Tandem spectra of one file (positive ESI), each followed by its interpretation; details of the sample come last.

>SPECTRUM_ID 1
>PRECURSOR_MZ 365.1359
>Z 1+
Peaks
57.0342|57 C3H5O+
57.0704|120 C4H9+
69.0702|76 C5H9+
71.0857|101 C5H11+
73.0287|234 C3H5O2+
85.1009|47 C6H13+
95.0856|76 C7H11+
100.9804|61
110.8643|48
151.0972|81 C6H15O4+
164.8840|46
287.1753|57
365.1362|999 precursor
Tentatively Di(propylene glycol) dibenzoate, CC(COCC(C)OC(=O)c1ccccc1)OC(=O)c1ccccc1 (C20H22O5, [M+Na]+). Class: Benzene and substituted derivatives. This ion alone may not settle the call. RT 5.6 min.

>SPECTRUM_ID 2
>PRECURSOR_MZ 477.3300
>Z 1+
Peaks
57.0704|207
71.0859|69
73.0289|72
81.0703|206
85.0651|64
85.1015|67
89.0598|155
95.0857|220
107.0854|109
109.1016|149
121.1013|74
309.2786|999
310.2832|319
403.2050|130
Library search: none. No confident formula. By mass alone: 109.1016 C8H13+, 107.0854 C8H11+, 95.0857 C7H11+, 89.0598 C4H9O2+, 85.1015 C6H13+, 81.0703 C6H9+, 73.0289 C3H5O2+, 71.0859 C5H11+, 57.0704 C4H9+. RT 5.3 min.

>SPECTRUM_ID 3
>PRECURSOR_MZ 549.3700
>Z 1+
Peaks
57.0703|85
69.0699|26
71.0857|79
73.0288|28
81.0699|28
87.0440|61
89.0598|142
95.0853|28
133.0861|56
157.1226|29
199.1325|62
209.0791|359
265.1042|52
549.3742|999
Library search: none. No confident formula. By mass alone: 95.0853 C7H11+, 89.0598 C4H9O2+, 87.0440 C4H7O2+, 81.0699 C6H9+, 73.0288 C3H5O2+, 71.0857 C5H11+, 69.0699 C5H9+, 57.0703 C4H9+. RT 5.5 min.

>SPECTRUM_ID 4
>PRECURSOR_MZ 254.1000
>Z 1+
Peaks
87.0442|587 C4H7O2+ loss of C6H10NNaO3
101.0598|39
172.0971|999 C8H14NO3+ loss of C2H3NaO2
173.1010|82
184.8891|52
186.1127|43 C9H16NO3+ loss of CHNaO2
194.0791|52 C8H13NNaO3+ loss of C2H4O2
254.0999|124 precursor
Tentatively 2-[acetyl(2-acetyloxyethyl)amino]ethyl acetate, CC(=O)OCCN(CCOC(C)=O)C(C)=O (C10H17NO5, [M+Na]+). Class: Carboxylic acids and derivatives. RT 5.3 min.
Structure candidates for C10H17NO5 [M+Na]+, most likely first: 65% 2-[acetyl(2-acetyloxyethyl)amino]ethyl acetate, CC(=O)OCCN(CCOC(C)=O)C(C)=O | 35% other

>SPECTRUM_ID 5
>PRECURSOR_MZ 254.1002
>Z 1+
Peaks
87.0442|591 C4H7O2+ loss of C6H10NNaO3
172.0971|999 C8H14NO3+ loss of C2H3NaO2
173.1010|87
184.8894|32
186.1132|40 C9H16NO3+ loss of CHNaO2
194.0790|69 C8H13NNaO3+ loss of C2H4O2
254.1002|143 precursor
Tentatively 2-[acetyl(2-acetyloxyethyl)amino]ethyl acetate, CC(=O)OCCN(CCOC(C)=O)C(C)=O (C10H17NO5, [M+Na]+). Class: Carboxylic acids and derivatives. RT 5.5 min.
Structure candidates for C10H17NO5 [M+Na]+, most likely first: 65% 2-[acetyl(2-acetyloxyethyl)amino]ethyl acetate, CC(=O)OCCN(CCOC(C)=O)C(C)=O | 35% other

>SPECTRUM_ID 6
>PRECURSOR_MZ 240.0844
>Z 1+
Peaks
73.0288|30
86.0603|42 C4H8NO+ loss of C5H7NaO4
87.0442|783 C4H7O2+ loss of C5H8NNaO3
89.0599|263 C4H9O2+ loss of C5H6NNaO3
91.9237|30
103.0754|44 C5H11O2+ loss of C4H4NNaO3
133.0860|47 C6H13O3+ loss of C3H2NNaO2
158.0818|252 C7H12NO3+ loss of C2H3NaO2
163.0768|32
172.0971|999 C8H14NO3+ loss of CHNaO2
173.1010|71
240.0845|54 precursor
Likely formula C9H15NO5 ([M+Na]+, ion C9H15NNaO5+). This ion alone may not settle the call. RT 6.2 min.

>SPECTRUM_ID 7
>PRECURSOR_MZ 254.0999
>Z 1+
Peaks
87.0442|551 C4H7O2+ loss of C6H10NNaO3
172.0971|999 C8H14NO3+ loss of C2H3NaO2
173.1008|108
194.0789|59 C8H13NNaO3+ loss of C2H4O2
254.1000|152 precursor
Tentatively 2-[acetyl(2-acetyloxyethyl)amino]ethyl acetate, CC(=O)OCCN(CCOC(C)=O)C(C)=O (C10H17NO5, [M+Na]+). Class: Carboxylic acids and derivatives. RT 5.7 min.
Structure candidates for C10H17NO5 [M+Na]+, most likely first: 65% 2-[acetyl(2-acetyloxyethyl)amino]ethyl acetate, CC(=O)OCCN(CCOC(C)=O)C(C)=O | 35% other

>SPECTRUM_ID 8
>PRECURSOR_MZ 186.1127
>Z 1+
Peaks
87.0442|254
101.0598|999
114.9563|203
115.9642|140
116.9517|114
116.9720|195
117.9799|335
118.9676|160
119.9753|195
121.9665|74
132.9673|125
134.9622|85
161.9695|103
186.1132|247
Tentative composition C9H16NO3+. Much of the strong signal is not assigned to this ion. RT 6.2 min.

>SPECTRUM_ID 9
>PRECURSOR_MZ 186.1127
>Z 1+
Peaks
87.0443|231 C4H7O2+ loss of C5H9NO
101.0599|999 C5H9O2+ loss of C4H7NO
114.9566|151
115.9643|93
116.9521|102
116.9721|196
117.9599|67
117.9799|227
118.9676|115
119.9753|155
132.9669|98
134.9624|63
161.9702|75
186.1129|202 precursor
Tentative composition C9H16NO3+. RT 5.8 min.

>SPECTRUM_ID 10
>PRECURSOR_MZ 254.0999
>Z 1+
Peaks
86.0601|42 C4H8NO+ loss of C6H9NaO4
87.0442|679 C4H7O2+ loss of C6H10NNaO3
172.0970|999 C8H14NO3+ loss of C2H3NaO2
173.1010|108
194.0789|59 C8H13NNaO3+ loss of C2H4O2
254.0999|131 precursor
Tentatively 2-[acetyl(2-acetyloxyethyl)amino]ethyl acetate, CC(=O)OCCN(CCOC(C)=O)C(C)=O (C10H17NO5, [M+Na]+). Class: Carboxylic acids and derivatives. RT 6.2 min.
Structure candidates for C10H17NO5 [M+Na]+, most likely first: 65% 2-[acetyl(2-acetyloxyethyl)amino]ethyl acetate, CC(=O)OCCN(CCOC(C)=O)C(C)=O | 35% other

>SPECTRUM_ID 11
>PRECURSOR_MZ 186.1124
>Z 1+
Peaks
57.0341|52 C3H5O+ loss of C6H11NO2
60.0449|56 C2H6NO+ loss of C7H10O2
87.0442|238 C4H7O2+ loss of C5H9NO
88.0217|53
101.0599|999 C5H9O2+ loss of C4H7NO
102.0633|43
114.9564|80
116.9718|79
117.9798|118
118.9675|55
119.9754|85
121.9665|65
126.0914|39
186.1130|231 precursor
Tentative composition C9H16NO3+. RT 5.7 min.

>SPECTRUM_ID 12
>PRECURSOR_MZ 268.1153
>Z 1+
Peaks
73.0288|88 C3H5O2+ loss of C8H14NNaO3
81.0703|40
87.0442|451 C4H7O2+ loss of C7H12NNaO3
90.9767|146
95.0858|41 C7H11+ loss of C4H8NNaO5
98.9843|314
101.0598|617 C5H9O2+ loss of C6H10NNaO3
172.0970|728 C8H14NO3+ loss of C3H5NaO2
173.1007|32
186.1126|999 C9H16NO3+ loss of C2H3NaO2
187.1165|90
194.0788|35
208.0945|34
268.1151|219 precursor
Likely formula C11H19NO5 ([M+Na]+, ion C11H19NNaO5+). Class: Carboxylic acids and derivatives. This ion alone may not settle the call. RT 5.5 min.

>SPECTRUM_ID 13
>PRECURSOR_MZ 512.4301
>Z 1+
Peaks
81.0702|268 C6H9+
83.0859|135 C6H11+
85.0649|433 C5H9O+
95.0856|249 C7H11+
99.0442|999 C5H7O2+
101.0598|508 C5H9O2+
105.0701|240 C8H9+
113.0599|341 C6H9O2+
129.0551|252 C6H9O3+
133.1014|605 C10H13+
147.1169|310 C11H15+
175.1116|444 C12H15O+
193.1226|828 C12H17O2+
211.1328|674 C12H19O3+
Likely formula C30H54O5 ([M+NH4]+, ion C30H58NO5+). RT 5.8 min.

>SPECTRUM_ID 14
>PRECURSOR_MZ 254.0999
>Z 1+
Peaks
87.0442|668 C4H7O2+ loss of C6H10NNaO3
172.0970|999 C8H14NO3+ loss of C2H3NaO2
173.1002|77
194.0789|75 C8H13NNaO3+ loss of C2H4O2
254.0997|125 precursor
Tentatively 2-[acetyl(2-acetyloxyethyl)amino]ethyl acetate, CC(=O)OCCN(CCOC(C)=O)C(C)=O (C10H17NO5, [M+Na]+). Class: Carboxylic acids and derivatives. RT 5.8 min.
Structure candidates for C10H17NO5 [M+Na]+, most likely first: 65% 2-[acetyl(2-acetyloxyethyl)amino]ethyl acetate, CC(=O)OCCN(CCOC(C)=O)C(C)=O | 35% other

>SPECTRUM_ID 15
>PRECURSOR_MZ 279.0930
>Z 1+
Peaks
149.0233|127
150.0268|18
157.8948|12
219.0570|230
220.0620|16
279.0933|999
Tentative composition C18H16OP+. A better scan would help confirm this. RT 6.1 min.

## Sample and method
Source: Homo sapiens
MS platform: Q Exactive
Study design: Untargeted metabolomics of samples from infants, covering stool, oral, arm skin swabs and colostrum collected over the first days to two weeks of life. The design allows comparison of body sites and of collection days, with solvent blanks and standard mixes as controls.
Material: arm skin swab
Time: day 2
Extract: ethanol-water (9:1)
Method: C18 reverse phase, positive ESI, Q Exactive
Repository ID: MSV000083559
